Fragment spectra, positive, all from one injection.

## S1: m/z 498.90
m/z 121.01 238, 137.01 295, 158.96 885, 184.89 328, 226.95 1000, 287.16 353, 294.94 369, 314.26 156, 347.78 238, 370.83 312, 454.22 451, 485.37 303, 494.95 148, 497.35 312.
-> Likely inorganic or metal-containing ion. A better scan would help confirm this. (p = 0.77). Retention 13.7 min.

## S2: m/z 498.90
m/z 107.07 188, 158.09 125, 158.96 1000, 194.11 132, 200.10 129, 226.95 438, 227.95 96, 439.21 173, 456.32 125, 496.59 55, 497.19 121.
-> Likely inorganic or metal-containing ion. A better scan would help confirm this. (p = 0.73). Retention 13.7 min.

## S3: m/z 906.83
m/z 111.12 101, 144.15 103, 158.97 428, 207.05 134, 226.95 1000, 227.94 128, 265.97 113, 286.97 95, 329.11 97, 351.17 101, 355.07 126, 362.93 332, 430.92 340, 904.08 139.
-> Probably not a sample metabolite as such: salt cluster ion, C13H13O26Na14+. A better scan would help confirm this. (p = 0.88). Retention 13.8 min.

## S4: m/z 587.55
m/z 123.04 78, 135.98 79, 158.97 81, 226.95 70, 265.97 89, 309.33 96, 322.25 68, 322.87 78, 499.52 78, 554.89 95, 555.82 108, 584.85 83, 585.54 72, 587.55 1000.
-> Likely inorganic or metal-containing ion. (p = 0.65). Retention 13.7 min.

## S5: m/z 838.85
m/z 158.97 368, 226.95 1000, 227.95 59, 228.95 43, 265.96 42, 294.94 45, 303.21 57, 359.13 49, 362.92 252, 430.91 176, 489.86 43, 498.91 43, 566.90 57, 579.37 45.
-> Probably not a sample metabolite as such: salt cluster ion, C12H8O20F6Na11+. (p = 0.89). Retention 14.0 min.

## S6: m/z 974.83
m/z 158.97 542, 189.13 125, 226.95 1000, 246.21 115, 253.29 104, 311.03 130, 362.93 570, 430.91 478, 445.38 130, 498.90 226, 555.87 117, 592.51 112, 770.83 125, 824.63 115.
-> Best ion formula, uncertain: C63H108NO6+. A better scan would help confirm this. Retention 13.7 min.

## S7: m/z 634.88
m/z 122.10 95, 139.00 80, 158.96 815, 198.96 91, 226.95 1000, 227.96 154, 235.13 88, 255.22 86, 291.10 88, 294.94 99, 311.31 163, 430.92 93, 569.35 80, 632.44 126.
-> Likely inorganic or metal-containing ion. A better scan would help confirm this. (p = 0.74). Retention 13.8 min.

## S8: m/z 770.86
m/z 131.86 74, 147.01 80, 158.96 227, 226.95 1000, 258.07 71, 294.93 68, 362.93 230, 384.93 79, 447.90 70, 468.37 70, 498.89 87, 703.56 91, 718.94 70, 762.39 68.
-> Probably not a sample metabolite as such: salt cluster ion, C11H7O18F6Na10+. A better scan would help confirm this. (p = 0.88). Retention 13.6 min.

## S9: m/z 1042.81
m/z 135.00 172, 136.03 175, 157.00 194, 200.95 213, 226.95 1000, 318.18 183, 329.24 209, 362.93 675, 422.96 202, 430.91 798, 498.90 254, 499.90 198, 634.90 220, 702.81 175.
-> Best ion formula, uncertain: C64H109NNaO8+. Another ion of the same compound would help confirm this. Retention 13.7 min.

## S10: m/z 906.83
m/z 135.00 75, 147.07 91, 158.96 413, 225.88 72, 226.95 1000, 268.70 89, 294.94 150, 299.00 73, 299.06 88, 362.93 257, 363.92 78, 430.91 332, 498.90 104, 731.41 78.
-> Probably not a sample metabolite as such: salt cluster ion, C13H13O26Na14+. A better scan would help confirm this. (p = 0.88). Retention 13.8 min.

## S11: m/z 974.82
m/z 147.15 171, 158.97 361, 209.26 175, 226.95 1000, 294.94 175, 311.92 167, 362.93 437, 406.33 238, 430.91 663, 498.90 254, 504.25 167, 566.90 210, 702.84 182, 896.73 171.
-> Best ion formula, uncertain: C63H108NO6+. A better scan would help confirm this. Retention 13.7 min.

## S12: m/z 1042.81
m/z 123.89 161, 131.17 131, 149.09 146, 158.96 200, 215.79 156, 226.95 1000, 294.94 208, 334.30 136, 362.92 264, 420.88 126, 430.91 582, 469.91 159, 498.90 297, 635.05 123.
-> Best ion formula, uncertain: C64H109NNaO8+. Another ion of the same compound would help confirm this. Retention 13.7 min.

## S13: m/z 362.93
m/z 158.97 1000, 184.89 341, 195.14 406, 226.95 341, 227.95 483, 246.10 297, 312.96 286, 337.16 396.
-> Likely inorganic or metal-containing ion. (p = 0.65). Retention 13.7 min.

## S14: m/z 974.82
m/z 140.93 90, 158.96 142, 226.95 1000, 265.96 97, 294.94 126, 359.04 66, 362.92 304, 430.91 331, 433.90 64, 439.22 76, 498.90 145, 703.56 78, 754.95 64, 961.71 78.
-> Best ion formula, uncertain: C63H108NO6+. Retention 13.7 min.

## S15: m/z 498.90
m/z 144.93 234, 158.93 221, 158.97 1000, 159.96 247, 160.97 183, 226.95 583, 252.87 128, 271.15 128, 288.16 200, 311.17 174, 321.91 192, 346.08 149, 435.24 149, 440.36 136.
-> Likely inorganic or metal-containing ion. (p = 0.65). Retention 14.0 min.

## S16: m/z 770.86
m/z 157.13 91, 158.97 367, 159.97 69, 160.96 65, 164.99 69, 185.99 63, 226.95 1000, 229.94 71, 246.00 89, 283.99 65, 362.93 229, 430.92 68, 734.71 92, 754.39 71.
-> Probably not a sample metabolite as such: salt cluster ion, C11H7O18F6Na10+. A better scan would help confirm this. (p = 0.88). Retention 13.9 min.

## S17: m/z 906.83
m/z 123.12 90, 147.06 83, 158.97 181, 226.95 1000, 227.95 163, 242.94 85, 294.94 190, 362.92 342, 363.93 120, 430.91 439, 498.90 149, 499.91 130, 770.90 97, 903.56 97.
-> Probably not a sample metabolite as such: salt cluster ion, C13H13O26Na14+. A better scan would help confirm this. (p = 0.88). Retention 13.8 min.

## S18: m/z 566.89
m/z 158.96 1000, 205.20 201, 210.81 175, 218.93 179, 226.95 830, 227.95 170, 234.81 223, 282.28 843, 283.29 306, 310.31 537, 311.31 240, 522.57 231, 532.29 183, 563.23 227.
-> Probably not a sample metabolite as such: salt cluster ion, C8O8F12Na5+. A better scan would help confirm this. (p = 0.81). Retention 13.6 min.

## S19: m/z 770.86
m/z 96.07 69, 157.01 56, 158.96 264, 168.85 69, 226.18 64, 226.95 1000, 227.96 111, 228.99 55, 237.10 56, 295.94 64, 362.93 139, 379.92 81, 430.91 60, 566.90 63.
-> Probably not a sample metabolite as such: salt cluster ion, C11H7O18F6Na10+. A better scan would help confirm this. (p = 0.88). Retention 13.9 min.

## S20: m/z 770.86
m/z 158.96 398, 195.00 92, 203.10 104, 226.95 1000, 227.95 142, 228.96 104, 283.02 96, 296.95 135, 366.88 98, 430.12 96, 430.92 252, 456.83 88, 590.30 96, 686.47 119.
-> Probably not a sample metabolite as such: salt cluster ion, C11H7O18F6Na10+. A better scan would help confirm this. (p = 0.88). Retention 13.6 min.

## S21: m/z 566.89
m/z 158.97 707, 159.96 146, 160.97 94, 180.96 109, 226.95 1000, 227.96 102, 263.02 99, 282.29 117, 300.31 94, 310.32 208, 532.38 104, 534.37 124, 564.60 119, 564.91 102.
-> Probably not a sample metabolite as such: salt cluster ion, C8O8F12Na5+. A better scan would help confirm this. (p = 0.83). Retention 13.9 min.

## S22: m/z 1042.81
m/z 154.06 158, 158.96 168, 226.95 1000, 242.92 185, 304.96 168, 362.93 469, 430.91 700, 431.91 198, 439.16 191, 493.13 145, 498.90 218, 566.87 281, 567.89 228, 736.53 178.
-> Best ion formula, uncertain: C64H109NNaO8+. Another ion of the same compound would help confirm this. Retention 13.7 min.

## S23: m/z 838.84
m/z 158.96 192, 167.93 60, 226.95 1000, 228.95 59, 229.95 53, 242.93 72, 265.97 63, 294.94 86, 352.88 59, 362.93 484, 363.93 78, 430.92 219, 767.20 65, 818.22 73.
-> Probably not a sample metabolite as such: salt cluster ion, C12H8O20F6Na11+. (p = 0.89). Retention 14.0 min.

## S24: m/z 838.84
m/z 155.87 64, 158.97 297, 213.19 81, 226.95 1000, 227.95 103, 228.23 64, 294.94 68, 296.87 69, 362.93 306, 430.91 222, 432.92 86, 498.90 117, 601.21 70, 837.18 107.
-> Probably not a sample metabolite as such: salt cluster ion, C12H8O20F6Na11+. A better scan would help confirm this. (p = 0.88). Retention 13.7 min.

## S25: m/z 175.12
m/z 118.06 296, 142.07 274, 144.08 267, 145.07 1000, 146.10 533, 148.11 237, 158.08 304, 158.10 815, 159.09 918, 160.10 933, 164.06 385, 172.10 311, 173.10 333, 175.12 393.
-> Ion C11H15N2+, likely [M+H]+ of C11H14N2; structure open. Retention 13.9 min.

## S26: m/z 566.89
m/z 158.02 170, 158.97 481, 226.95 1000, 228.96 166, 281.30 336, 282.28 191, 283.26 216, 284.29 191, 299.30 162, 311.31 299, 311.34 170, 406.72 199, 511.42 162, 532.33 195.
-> Probably not a sample metabolite as such: salt cluster ion, C8O8F12Na5+. A better scan would help confirm this. (p = 0.75). Retention 13.6 min.

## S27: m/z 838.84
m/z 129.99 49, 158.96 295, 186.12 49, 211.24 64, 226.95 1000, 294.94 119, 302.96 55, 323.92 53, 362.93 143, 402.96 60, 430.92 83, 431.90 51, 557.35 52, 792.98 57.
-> Probably not a sample metabolite as such: salt cluster ion, C12H8O20F6Na11+. A better scan would help confirm this. (p = 0.88). Retention 13.7 min.

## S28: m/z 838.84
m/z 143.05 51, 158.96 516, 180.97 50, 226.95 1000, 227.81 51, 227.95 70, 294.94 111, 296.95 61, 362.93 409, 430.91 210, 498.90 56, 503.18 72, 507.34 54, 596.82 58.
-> Probably not a sample metabolite as such: salt cluster ion, C12H8O20F6Na11+. (p = 0.89). Retention 14.0 min.

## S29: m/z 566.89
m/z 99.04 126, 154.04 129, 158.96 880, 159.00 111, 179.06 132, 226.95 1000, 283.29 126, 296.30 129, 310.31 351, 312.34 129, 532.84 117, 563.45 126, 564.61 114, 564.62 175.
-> Probably not a sample metabolite as such: salt cluster ion, C8O8F12Na5+. A better scan would help confirm this. (p = 0.83). Retention 13.9 min.

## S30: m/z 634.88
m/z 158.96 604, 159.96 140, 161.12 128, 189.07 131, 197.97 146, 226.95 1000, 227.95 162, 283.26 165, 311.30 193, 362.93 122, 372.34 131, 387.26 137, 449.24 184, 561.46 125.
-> Likely inorganic or metal-containing ion. A better scan would help confirm this. (p = 0.78). Retention 13.8 min.

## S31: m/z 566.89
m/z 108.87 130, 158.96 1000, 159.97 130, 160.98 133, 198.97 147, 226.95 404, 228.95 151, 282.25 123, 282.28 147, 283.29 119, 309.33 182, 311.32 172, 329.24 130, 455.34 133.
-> Probably not a sample metabolite as such: salt cluster ion, C8O8F12Na5+. A better scan would help confirm this. (p = 0.83). Retention 13.9 min.

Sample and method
Mass spectrometer: impact
Run details: run type: blank
Study: Psychotria Plant Extracts
Keywords: Psychotria, Plant
